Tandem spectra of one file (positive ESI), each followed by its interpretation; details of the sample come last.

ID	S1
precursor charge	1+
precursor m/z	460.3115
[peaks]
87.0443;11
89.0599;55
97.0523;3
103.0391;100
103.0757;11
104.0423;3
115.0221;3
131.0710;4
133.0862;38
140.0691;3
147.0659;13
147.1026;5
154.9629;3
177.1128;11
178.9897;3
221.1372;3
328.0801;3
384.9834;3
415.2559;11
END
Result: Ion C20H46NO10+, likely [M+NH4]+ of C20H42O10; structure open. Class: Organooxygen compounds. Elutes at 1.1 min.
Peaks:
87.0443: C4H7O2+
89.0599: C4H9O2+
103.0391: C4H7O3+
103.0757: C5H11O2+
131.0710: C6H11O3+
133.0862: C6H13O3+
147.0659: C6H11O4+
147.1026: C7H15O3+
177.1128: C8H17O4+
415.2559: C18H39O10+ (C2H7N lost)
Ranked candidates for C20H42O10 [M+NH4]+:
PEG-10EO, CCOCCOCCOCCOCCOCCOCCOCCOCCOCCO: 0.12
something else: 0.88

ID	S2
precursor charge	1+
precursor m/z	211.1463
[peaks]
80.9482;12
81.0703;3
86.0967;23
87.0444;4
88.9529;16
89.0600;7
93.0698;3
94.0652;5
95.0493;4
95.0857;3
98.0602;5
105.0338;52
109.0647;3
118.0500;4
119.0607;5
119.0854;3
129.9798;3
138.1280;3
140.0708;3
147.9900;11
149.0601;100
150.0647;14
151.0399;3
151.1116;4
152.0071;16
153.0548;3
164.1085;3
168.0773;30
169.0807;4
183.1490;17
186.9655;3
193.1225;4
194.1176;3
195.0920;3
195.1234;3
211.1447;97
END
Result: Fragments with one fitting formula: 89.0600 C4H9O2+, 86.0967 C5H12N+. Often a marker: 86.0967 (leucine or isoleucine immonium); isomers are possible. Elutes at 1.1 min.

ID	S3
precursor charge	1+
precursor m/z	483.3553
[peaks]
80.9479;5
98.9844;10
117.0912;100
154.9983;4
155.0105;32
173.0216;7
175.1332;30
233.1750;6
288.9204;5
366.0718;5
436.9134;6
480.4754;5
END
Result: Ion formula probably C24H51O9+. This ion alone may not settle the call. Elutes at 1.7 min.
Peaks:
117.0912: C6H13O2+
175.1332: C9H19O3+
233.1750: C12H25O4+

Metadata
MS platform: Q Exactive
Study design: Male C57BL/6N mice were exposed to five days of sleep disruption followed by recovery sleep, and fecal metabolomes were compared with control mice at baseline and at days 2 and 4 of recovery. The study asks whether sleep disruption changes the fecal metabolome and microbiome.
Method: C18 UHPLC, Q Exactive, positive mode
Run type: blank
Dataset: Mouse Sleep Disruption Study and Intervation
Tags: Sleep Disruption
MassIVE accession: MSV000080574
